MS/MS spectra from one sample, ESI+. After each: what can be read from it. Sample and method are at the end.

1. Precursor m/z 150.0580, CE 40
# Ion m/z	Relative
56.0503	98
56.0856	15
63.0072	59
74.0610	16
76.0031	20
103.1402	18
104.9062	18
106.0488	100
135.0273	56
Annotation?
Composition C5H12NO2S+; not identified further. This scan alone may not settle the call. Some main peaks are unassigned, so the spectrum may be mixed. Retention time: 7.9 min.

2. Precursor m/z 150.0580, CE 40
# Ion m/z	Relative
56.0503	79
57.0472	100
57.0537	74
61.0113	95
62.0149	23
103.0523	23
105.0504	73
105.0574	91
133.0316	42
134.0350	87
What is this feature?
Composition C5H12NO2S+; not identified further. Some main peaks are unassigned, so the spectrum may be mixed. Retention time: 8.0 min.

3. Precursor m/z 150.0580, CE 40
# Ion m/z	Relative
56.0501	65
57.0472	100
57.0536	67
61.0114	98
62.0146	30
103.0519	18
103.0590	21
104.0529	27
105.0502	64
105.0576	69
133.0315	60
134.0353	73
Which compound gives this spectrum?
Composition C5H12NO2S+; not identified further. Some main peaks are unassigned, so the spectrum may be mixed. Retention time: 8.0 min.

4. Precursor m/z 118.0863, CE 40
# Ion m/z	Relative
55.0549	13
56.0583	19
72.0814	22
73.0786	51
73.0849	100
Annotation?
Composition C5H12NO2+; not identified further. Some main peaks are unassigned, so the spectrum may be mixed. Retention time: 8.7 min.

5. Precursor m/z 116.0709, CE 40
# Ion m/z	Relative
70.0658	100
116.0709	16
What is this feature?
Tentatively Proline, O=C(O)C1CCCN1 (C5H9NO2, [M+H]+). This scan alone may not settle the call. (p = 0.68). Retention time: 8.9 min.
Ranked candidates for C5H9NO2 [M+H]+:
- Proline, O=C(O)C1CCCN1 0.68
- Allylglycine, C=CCC(N)C(=O)O 0.04
- not listed 0.28
Peak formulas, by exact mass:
- 70.0658: C4H8N+ (CH2O2 lost)
- 116.0709: precursor

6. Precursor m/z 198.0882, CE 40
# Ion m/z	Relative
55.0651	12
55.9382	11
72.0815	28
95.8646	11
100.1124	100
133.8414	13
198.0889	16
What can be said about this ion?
Best ion formula, uncertain: C6H17NO4P+. Class: Organic phosphoric acids and derivatives. (p = 0.63). Retention time: 9.2 min.
Peak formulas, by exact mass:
- 72.0815: C4H10N+
- 100.1124: C6H14N+ (H3PO4 lost)
- 198.0889: precursor

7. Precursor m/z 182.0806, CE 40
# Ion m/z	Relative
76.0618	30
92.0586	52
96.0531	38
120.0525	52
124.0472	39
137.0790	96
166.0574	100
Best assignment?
Composition C9H12NO3+; not identified further. This scan alone may not settle the call. Some main peaks are unassigned, so the spectrum may be mixed. Retention time: 9.2 min.

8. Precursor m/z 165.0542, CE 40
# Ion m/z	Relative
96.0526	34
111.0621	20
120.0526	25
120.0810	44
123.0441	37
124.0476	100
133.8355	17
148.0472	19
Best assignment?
Losses from the precursor: C2H2O to 123.0441. Retention time: 9.4 min.

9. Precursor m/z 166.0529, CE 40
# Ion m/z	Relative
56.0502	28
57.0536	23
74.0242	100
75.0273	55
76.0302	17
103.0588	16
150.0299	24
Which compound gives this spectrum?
Likely Methionine sulfoxide, C[S+]([O-])CCC(N)C(=O)O (C5H11NO3S, [M+H]+). Class: Carboxylic acids and derivatives. (p = 0.71). Retention time: 9.8 min.
Ranked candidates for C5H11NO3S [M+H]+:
- Methionine sulfoxide, C[S+]([O-])CCC(N)C(=O)O 0.71
- not listed 0.29
Peak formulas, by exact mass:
- 56.0502: C3H6N+
- 74.0242: C2H4NO2+ (C3H8OS lost)
- 75.0273: C3H7S+ (C2H5NO3 lost)

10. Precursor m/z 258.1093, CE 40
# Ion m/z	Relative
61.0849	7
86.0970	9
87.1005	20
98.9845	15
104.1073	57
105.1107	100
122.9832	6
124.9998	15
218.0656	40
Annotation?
Composition C8H21NO6P+; not identified further. Some main peaks are unassigned, so the spectrum may be mixed. Retention time: 10.4 min.

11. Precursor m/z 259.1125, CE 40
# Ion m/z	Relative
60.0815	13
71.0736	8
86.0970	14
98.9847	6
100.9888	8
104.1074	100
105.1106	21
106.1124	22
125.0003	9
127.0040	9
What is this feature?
Composition C8H21NO6P+; not identified further. What was isolated is the M+1 isotope of that ion. (p = 0.96). Retention time: 10.5 min.

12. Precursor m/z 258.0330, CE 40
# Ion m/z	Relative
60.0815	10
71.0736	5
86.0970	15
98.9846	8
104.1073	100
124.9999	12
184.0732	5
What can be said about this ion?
Unknown. The spectrum may be mixed. Retention time: 10.6 min.

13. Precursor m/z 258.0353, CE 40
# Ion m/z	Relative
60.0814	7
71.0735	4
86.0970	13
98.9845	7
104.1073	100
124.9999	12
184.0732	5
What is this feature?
No annotation. The spectrum may be mixed. Retention time: 10.6 min.

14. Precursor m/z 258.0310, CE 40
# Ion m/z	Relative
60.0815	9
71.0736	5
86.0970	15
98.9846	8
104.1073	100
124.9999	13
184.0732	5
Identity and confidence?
Not annotated. The spectrum may be mixed. Retention time: 10.6 min.

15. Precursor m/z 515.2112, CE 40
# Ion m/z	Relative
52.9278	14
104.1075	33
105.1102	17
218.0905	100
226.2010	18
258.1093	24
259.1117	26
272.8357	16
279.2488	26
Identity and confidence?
Tentatively Glycero-3-phosphocholine, C[N+](C)(C)CCOP(=O)([O-])OCC(O)CO (C8H20NO6P, [2M+H]+). Class: Glycerophospholipids. This ion alone may not settle the call. (p = 0.63). Retention time: 10.7 min.
Peak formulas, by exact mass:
- 104.1075: C5H14NO+

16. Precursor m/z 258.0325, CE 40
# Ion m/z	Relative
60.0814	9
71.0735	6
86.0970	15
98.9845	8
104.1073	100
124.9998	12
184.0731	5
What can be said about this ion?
Unknown. The spectrum may be mixed. Retention time: 10.7 min.

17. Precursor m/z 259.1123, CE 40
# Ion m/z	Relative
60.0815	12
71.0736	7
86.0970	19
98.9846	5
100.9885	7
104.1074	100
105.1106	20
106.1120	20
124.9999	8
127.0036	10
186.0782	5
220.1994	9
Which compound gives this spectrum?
Composition C8H21NO6P+; not identified further. What was isolated is the M+1 isotope of that ion. (p = 0.96). Retention time: 10.8 min.

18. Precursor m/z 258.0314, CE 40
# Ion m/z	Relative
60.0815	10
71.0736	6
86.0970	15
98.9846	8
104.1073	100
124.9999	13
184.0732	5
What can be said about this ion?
Not annotated. The spectrum may be mixed. Retention time: 10.8 min.

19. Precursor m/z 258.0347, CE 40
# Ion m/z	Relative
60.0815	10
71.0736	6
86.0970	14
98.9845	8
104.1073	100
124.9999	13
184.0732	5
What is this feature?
Unassigned. The spectrum may be mixed. Retention time: 10.9 min.

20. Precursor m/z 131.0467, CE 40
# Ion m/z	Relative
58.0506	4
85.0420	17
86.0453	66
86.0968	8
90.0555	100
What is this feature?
Losses from the precursor: CH2O2 to 85.0420. Retention time: 11.1 min.

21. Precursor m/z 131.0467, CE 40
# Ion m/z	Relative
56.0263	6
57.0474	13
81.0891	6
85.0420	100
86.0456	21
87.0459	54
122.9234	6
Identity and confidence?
Losses from the precursor: CH2O2 to 85.0420, C2H2O3 to 57.0474. Retention time: 11.2 min.

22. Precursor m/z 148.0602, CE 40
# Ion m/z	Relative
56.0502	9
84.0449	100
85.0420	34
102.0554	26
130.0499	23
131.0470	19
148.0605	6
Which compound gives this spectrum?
Likely glutamic acid, NC(CCC(=O)O)C(=O)O (C5H9NO4, [M+H]+). (p = 0.90). Retention time: 11.4 min.
Ranked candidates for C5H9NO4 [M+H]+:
- glutamic acid, NC(CCC(=O)O)C(=O)O 0.90
- not listed 0.10
Peak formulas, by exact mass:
- 56.0502: C3H6N+ (C2H4O4 lost)
- 84.0449: C4H6NO+ (CH2O2 + H2O lost)
- 102.0554: C4H8NO2+ (CH2O2 lost)
- 130.0499: C5H8NO3+ (H2O lost)
- 148.0605: precursor

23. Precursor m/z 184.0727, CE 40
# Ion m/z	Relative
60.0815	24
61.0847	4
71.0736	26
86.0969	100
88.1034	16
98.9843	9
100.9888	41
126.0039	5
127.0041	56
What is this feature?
Likely Phosphocholine, C[N+](C)(C)CCOP(=O)([O-])O (C5H15NO4P, [M]+). (p = 0.84). Retention time: 11.4 min.
Ranked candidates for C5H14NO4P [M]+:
- Phosphocholine, C[N+](C)(C)CCOP(=O)([O-])O 0.84
- not listed 0.16
Peak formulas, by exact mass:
- 60.0815: C3H10N+ protonated trimethylamine
- 86.0969: C5H12N+ (H3PO4 lost)
- 98.9843: H4O4P+ (C5H11N lost)

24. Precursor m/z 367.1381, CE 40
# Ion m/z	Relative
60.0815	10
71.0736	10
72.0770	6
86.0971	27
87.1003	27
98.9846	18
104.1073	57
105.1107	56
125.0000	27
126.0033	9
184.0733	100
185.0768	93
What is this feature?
Best ion formula, uncertain: C10H29N2O8P2+. (p = 0.58). Retention time: 11.5 min.
Peak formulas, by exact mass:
- 60.0815: C3H10N+
- 86.0971: C5H12N+
- 98.9846: H4O4P+
- 104.1073: C5H14NO+
- 125.0000: C2H6O4P+
- 184.0733: C5H15NO4P+

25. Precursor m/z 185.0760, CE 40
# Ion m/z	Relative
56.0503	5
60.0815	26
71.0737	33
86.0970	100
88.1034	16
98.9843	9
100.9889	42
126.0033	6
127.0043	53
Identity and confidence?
Likely Phosphocholine, C[N+](C)(C)CCOP(=O)([O-])O (C5H15NO4P, [M]+). What was isolated is the M+1 isotope of that ion. (p = 0.79). Retention time: 11.5 min.

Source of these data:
Mass spectrometer: Thermo Q Exactive Orbitrap
Preparation in this study: DMEM plus 10% FBS, with or without 0.2 mM hydrogen peroxide for 30 min, frozen, extracted with methanol plus amino acid internal standards, dried, reconstituted. ZIC-pHILIC column, Q Exactive Orbitrap.
Run type: medium control
Material: DMEM with 10% fetal bovine serum
Treatment: untreated
Sample metadata: chromatography: HILIC; SeQuant ZIC-pHILIC 5um polymer, 150x2.1mm; group: NT
Title: Identifying a tryptophan derivative in hydrogen peroxide-treated cell culture medium
Accession: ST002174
